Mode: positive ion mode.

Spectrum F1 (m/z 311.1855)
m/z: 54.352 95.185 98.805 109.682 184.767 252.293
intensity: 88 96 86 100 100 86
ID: Ion formula probably C17H27O5+. Another ion of the same compound would help confirm this. Much of the strong signal is not assigned to this ion. The spectrum may be mixed. RT 28.7 min. CE 30.

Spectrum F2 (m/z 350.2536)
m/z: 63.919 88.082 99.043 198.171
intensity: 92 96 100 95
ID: Ion formula probably C17H36NO6+. A better scan would help confirm this. The spectrum may be mixed. RT 28.7 min. CE 30.

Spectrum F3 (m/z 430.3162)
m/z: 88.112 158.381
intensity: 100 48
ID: Ion formula probably C23H44NO6+. A better scan would help confirm this. The spectrum may be mixed. RT 28.7 min. CE 30.
Fragment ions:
88.112 = C5H14N+

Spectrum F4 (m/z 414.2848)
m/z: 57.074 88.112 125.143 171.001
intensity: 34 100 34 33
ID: Ion formula probably C22H40NO6+. Another ion of the same compound would help confirm this. Much of the strong signal is not assigned to this ion. The spectrum may be mixed. RT 28.7 min. CE 30.

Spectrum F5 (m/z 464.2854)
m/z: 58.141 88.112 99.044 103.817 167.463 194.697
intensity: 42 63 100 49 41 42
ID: Ion formula probably C22H42NO9+. A better scan would help confirm this. Much of the strong signal is not assigned to this ion. RT 28.7 min. CE 30.

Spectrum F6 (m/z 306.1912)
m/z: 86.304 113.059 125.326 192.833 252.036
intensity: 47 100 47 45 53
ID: Ion formula probably C14H28NO6+. A better scan would help confirm this. Much of the strong signal is not assigned to this ion. RT 28.7 min. CE 30.

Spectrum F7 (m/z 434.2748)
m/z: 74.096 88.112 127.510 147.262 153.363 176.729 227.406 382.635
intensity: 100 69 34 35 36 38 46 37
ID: Ion formula probably C21H40NO8+. A better scan would help confirm this. Much of the strong signal is not assigned to this ion. The spectrum may be mixed. RT 28.7 min. CE 30.

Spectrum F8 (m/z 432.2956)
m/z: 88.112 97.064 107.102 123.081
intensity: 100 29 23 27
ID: Ion formula probably C22H42NO7+. The spectrum may be mixed. RT 28.7 min. CE 30.
Fragment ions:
123.081 = C8H11O+
97.064 = C6H9O+
88.112 = C5H14N+

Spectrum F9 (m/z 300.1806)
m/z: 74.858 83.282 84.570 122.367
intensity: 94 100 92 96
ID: Ion formula probably C15H26NO5+. A better scan would help confirm this. Much of the strong signal is not assigned to this ion. RT 28.7 min. CE 30.

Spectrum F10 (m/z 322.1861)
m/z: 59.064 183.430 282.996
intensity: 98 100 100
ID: Ion formula probably C14H28NO7+. A better scan would help confirm this. Much of the strong signal is not assigned to this ion. RT 28.7 min. CE 30.

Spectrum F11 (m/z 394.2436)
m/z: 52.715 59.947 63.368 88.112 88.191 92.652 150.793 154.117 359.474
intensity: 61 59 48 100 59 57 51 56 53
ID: Ion formula probably C18H36NO8+. Another ion of the same compound would help confirm this. Much of the strong signal is not assigned to this ion. RT 28.7 min. CE 30.

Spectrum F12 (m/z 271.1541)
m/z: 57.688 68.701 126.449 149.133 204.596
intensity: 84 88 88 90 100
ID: Ion formula probably C14H23O5+. Another ion of the same compound would help confirm this. Much of the strong signal is not assigned to this ion. The spectrum may be mixed. RT 28.7 min. CE 30.

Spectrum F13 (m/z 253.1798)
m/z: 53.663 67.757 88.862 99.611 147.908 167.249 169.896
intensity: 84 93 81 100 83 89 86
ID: Composition C15H25O3+; not identified further. A better scan would help confirm this. Much of the strong signal is not assigned to this ion. RT 28.7 min. CE 30.

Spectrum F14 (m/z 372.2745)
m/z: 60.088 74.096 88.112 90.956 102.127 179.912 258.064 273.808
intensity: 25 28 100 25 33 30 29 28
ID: Ion formula probably C20H38NO5+. A better scan would help confirm this. The spectrum may be mixed. RT 28.7 min. CE 30.

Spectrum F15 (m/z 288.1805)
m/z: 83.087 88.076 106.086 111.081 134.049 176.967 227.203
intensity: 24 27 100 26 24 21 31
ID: Composition C14H26NO5+; not identified further. A better scan would help confirm this. RT 28.7 min. CE 30.
Fragment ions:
111.081 = C7H11O+ (C7H15NO4 lost)
106.086 = C4H12NO2+ (C10H14O3 lost)
88.076 = C4H10NO+

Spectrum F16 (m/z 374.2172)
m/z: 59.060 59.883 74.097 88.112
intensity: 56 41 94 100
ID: Ion formula probably C18H32NO7+. A better scan would help confirm this. The spectrum may be mixed. RT 28.7 min. CE 30.
Fragment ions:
88.112 = C5H14N+
74.097 = C4H12N+

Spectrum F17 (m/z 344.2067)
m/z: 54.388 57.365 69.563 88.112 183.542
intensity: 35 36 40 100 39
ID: Ion formula probably C17H30NO6+. A better scan would help confirm this. Much of the strong signal is not assigned to this ion. The spectrum may be mixed. RT 28.7 min. CE 30.

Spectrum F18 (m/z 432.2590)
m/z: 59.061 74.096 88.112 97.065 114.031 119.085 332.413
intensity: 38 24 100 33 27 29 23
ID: Ion formula probably C21H38NO8+. A better scan would help confirm this. The spectrum may be mixed. RT 28.7 min. CE 30.
Fragment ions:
119.085 = C9H11+
97.065 = C6H9O+
88.112 = C5H14N+
74.096 = C4H12N+

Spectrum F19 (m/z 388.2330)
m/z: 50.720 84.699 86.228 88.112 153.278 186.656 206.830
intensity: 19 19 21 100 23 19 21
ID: Ion formula probably C19H34NO7+. A better scan would help confirm this. Much of the strong signal is not assigned to this ion. The spectrum may be mixed. RT 28.7 min. CE 30.

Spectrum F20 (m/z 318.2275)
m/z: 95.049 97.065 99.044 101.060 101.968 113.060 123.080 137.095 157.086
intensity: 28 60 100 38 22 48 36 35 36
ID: Ion formula probably C16H32NO5+. The spectrum may be mixed. RT 28.7 min. CE 30.
Fragment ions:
157.086 = C8H13O3+ (C8H19NO2 lost)
137.095 = C9H13O+ (C7H19NO4 lost)
123.080 = C8H11O+ (C8H21NO4 lost)
113.060 = C6H9O2+
101.060 = C5H9O2+
99.044 = C5H7O2+
97.065 = C6H9O+
95.049 = C6H7O+

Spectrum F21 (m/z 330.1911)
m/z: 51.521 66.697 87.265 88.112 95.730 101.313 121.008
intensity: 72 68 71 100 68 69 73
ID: Composition C16H28NO6+; not identified further. A better scan would help confirm this. Much of the strong signal is not assigned to this ion. The spectrum may be mixed. RT 28.7 min. CE 30.

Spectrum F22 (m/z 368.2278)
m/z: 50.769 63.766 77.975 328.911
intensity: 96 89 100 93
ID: Ion formula probably C16H34NO8+. Another ion of the same compound would help confirm this. Much of the strong signal is not assigned to this ion. RT 28.7 min. CE 30.

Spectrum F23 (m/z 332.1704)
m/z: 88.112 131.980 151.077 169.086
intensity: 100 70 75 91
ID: Ion formula probably C15H26NO7+. The spectrum may be mixed. RT 28.7 min. CE 30.
Fragment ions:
169.086 = C9H13O3+ (C6H13NO4 lost)

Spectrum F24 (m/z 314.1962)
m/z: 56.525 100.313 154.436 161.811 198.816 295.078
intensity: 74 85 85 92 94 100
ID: Ion formula probably C16H28NO5+. Another ion of the same compound would help confirm this. Much of the strong signal is not assigned to this ion. The spectrum may be mixed. RT 28.7 min. CE 30.

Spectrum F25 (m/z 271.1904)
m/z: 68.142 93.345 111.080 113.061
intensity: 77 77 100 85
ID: Ion formula probably C15H27O4+. A better scan would help confirm this. The spectrum may be mixed. RT 28.7 min. CE 30.

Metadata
Organism or sample type: Caenorhabditis elegans
MS platform: Thermo Orbitrap ID-X Tribrid
Material: whole worms (day 1 adults)
Time: day 1 adult
Medium: NGM plates with OP50, 51 mM NaCl
Genotype: osm-8(dr170) mutant
Method: positive mode lipidomics, C18
This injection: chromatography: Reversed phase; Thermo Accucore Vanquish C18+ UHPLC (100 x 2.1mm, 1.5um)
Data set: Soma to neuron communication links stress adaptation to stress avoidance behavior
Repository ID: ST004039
